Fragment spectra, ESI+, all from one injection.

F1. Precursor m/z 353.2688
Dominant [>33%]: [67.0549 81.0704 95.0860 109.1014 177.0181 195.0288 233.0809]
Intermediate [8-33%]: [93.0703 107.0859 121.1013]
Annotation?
By mass alone: 109.1014 C8H13+, 107.0859 C8H11+, 95.0860 C7H11+, 93.0703 C7H9+, 81.0704 C6H9+, 67.0549 C5H7+. No formula scored well. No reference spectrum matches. RT 5.1 min.

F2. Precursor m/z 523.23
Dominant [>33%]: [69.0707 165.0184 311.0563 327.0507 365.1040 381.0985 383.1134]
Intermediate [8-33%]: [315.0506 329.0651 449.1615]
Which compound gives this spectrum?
No formula scored well. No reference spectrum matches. RT 5.4 min.

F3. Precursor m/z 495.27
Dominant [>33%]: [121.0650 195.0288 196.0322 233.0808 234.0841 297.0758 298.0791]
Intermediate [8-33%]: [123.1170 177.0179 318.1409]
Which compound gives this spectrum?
By mass alone: 123.1170 C9H15+, 121.0650 C8H9O+. No formula scored well. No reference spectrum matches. RT 5.0 min.

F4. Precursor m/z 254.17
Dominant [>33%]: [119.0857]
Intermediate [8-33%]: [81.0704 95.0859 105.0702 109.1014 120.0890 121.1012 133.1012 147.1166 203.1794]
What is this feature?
By mass alone: 147.1166 C11H15+, 133.1012 C10H13+, 119.0857 C9H11+, 109.1014 C8H13+, 105.0702 C8H9+, 95.0859 C7H11+, 81.0704 C6H9+. No formula scored well. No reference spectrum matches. RT 4.8 min.

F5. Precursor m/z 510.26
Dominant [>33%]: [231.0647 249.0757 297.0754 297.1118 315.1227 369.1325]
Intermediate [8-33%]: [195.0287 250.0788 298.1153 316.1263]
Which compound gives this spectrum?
No formula scored well. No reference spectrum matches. RT 5.3 min.

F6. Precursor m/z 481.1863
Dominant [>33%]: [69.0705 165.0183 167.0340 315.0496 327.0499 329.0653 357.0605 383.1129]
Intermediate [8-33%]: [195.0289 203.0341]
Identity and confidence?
Likely calcium adduct ion: CaC18H36N3O7Cl+. RT 5.6 min.

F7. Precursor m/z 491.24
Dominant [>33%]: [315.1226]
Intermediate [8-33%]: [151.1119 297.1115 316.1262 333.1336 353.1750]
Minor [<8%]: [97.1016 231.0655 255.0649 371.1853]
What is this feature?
By mass alone: 151.1119 C10H15O+, 97.1016 C7H13+. No formula scored well. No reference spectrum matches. RT 5.1 min.

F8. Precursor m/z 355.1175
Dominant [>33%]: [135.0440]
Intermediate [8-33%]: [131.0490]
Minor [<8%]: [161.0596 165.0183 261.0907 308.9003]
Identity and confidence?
By mass alone: 131.0490 C9H7O+. No formula scored well. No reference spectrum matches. RT 4.8 min.

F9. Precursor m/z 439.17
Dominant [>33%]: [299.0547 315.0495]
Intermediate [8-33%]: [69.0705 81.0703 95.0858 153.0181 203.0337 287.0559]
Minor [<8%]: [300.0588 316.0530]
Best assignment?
By mass alone: 95.0858 C7H11+, 81.0703 C6H9+, 69.0705 C5H9+. No formula scored well. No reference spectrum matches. RT 4.9 min.

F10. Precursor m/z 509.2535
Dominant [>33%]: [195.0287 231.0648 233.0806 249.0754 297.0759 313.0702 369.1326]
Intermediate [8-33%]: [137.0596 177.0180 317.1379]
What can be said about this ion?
No formula scored well. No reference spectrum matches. RT 4.7 min.

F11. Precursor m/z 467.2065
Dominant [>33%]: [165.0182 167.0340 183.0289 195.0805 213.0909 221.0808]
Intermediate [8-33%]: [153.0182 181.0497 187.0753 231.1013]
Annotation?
Likely calcium adduct ion: CaC18H38N3O6Cl+. RT 4.8 min.

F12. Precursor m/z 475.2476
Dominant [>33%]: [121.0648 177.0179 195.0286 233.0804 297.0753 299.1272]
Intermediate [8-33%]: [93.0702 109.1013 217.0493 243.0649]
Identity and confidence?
By mass alone: 121.0648 C8H9O+, 109.1013 C8H13+, 93.0702 C7H9+. No formula scored well. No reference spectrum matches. RT 5.7 min.

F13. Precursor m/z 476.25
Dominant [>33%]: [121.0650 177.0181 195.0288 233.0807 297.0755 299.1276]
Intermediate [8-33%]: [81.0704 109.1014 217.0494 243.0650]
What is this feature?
Ion formula probably C30H35O5+. What was isolated is the M+1 isotope of that ion. RT 5.7 min.

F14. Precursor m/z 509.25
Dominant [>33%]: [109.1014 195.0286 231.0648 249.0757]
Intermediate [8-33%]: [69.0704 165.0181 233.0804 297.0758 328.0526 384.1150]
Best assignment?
By mass alone: 165.0181 C8H5O4+, 109.1014 C8H13+, 69.0704 C5H9+. No formula scored well. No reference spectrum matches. RT 5.6 min.

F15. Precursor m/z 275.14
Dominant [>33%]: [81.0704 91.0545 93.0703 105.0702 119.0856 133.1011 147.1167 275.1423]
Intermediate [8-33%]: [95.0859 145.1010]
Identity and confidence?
By mass alone: 147.1167 C11H15+, 145.1010 C11H13+, 133.1011 C10H13+, 119.0856 C9H11+, 105.0702 C8H9+, 95.0859 C7H11+, 93.0703 C7H9+, 91.0545 C7H7+, 81.0704 C6H9+. No formula scored well. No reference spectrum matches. RT 4.8 min.

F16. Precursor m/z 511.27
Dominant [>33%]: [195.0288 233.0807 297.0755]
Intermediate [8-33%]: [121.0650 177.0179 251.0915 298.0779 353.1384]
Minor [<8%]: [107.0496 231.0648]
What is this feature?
By mass alone: 121.0650 C8H9O+, 107.0496 C7H7O+. No formula scored well. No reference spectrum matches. RT 4.9 min.

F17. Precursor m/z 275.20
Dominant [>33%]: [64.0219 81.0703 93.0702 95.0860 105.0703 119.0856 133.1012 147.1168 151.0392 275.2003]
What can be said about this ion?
By mass alone: 147.1168 C11H15+, 133.1012 C10H13+, 119.0856 C9H11+, 105.0703 C8H9+, 95.0860 C7H11+, 93.0702 C7H9+, 81.0703 C6H9+. No formula scored well. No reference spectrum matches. RT 5.2 min.

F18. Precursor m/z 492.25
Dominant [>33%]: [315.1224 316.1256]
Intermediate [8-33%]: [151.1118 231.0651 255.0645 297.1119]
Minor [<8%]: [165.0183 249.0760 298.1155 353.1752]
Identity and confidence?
By mass alone: 151.1118 C10H15O+. No formula scored well. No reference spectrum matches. RT 5.2 min.

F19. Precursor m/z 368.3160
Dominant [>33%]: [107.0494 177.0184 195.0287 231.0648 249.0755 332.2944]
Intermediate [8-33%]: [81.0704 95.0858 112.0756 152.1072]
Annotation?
By mass alone: 152.1072 C9H14NO+, 112.0756 C6H10NO+, 107.0494 C7H7O+, 95.0858 C7H11+, 81.0704 C6H9+. No formula scored well. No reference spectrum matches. RT 5.3 min.

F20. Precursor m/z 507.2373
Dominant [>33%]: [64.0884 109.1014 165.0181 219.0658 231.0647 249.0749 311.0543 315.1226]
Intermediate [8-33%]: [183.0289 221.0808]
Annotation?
By mass alone: 165.0181 C8H5O4+, 109.1014 C8H13+. No formula scored well. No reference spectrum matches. RT 4.8 min.

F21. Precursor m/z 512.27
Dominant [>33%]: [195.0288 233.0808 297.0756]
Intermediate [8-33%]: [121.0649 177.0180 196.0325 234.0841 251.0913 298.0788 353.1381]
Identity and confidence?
By mass alone: 121.0649 C8H9O+. No formula scored well. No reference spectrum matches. RT 4.9 min.

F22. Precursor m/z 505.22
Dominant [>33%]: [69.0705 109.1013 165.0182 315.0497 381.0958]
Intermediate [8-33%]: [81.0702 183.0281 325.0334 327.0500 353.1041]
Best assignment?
By mass alone: 109.1013 C8H13+, 81.0702 C6H9+, 69.0705 C5H9+. No formula scored well. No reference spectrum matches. RT 5.6 min.

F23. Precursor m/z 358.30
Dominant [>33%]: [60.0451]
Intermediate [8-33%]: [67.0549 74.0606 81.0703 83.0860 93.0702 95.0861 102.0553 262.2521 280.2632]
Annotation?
By mass alone: 102.0553 C4H8NO2+, 95.0861 C7H11+, 93.0702 C7H9+, 83.0860 C6H11+, 81.0703 C6H9+, 74.0606 C3H8NO+. No formula scored well. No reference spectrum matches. RT 5.1 min.

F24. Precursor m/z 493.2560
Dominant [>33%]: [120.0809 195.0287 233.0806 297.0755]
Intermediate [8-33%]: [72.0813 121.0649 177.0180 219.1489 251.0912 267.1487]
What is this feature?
By mass alone: 121.0649 C8H9O+, 120.0809 C8H10N+, 72.0813 C4H10N+. No formula scored well. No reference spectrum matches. RT 5.0 min.

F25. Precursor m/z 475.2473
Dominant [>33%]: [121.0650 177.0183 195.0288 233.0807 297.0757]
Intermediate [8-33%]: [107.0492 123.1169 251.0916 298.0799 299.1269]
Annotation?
By mass alone: 123.1169 C9H15+, 121.0650 C8H9O+, 107.0492 C7H7O+. No formula scored well. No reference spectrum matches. RT 5.2 min.

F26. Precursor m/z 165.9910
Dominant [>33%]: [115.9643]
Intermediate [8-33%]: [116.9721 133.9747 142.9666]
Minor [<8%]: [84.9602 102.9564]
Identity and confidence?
Likely inorganic or metal-containing ion. RT 5.3 min.

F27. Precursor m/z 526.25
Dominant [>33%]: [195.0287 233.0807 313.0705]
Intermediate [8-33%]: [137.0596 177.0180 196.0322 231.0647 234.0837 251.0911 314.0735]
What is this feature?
Ion formula probably C30H37O8+. What was isolated is the M+1 isotope of that ion. RT 5.4 min.

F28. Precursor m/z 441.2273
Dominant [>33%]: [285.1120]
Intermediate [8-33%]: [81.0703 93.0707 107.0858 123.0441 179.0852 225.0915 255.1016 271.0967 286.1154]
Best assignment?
By mass alone: 123.0441 C7H7O2+, 107.0858 C8H11+, 81.0703 C6H9+. No formula scored well. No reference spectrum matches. RT 5.6 min.

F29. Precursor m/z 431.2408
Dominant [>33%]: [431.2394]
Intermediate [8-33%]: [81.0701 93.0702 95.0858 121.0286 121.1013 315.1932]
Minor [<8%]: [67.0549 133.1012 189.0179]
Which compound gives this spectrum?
By mass alone: 133.1012 C10H13+, 95.0858 C7H11+, 93.0702 C7H9+, 81.0701 C6H9+. No formula scored well. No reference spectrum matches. RT 5.4 min.

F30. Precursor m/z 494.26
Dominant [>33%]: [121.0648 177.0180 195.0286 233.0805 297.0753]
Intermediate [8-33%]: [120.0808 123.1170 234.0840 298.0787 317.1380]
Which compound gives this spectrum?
By mass alone: 123.1170 C9H15+, 121.0648 C8H9O+, 120.0808 C8H10N+. No formula scored well. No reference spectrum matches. RT 5.0 min.

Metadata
Sample origin: Euphorbiaceae
Acquired on: Q-Exactive Plus
Preparation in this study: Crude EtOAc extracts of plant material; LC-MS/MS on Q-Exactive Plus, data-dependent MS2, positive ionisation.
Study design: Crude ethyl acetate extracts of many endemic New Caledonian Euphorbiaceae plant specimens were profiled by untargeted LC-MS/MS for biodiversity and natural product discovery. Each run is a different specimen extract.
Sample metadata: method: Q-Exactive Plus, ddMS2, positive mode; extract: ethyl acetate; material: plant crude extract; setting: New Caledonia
Project: New Caledonian Euphorbiaceae part2
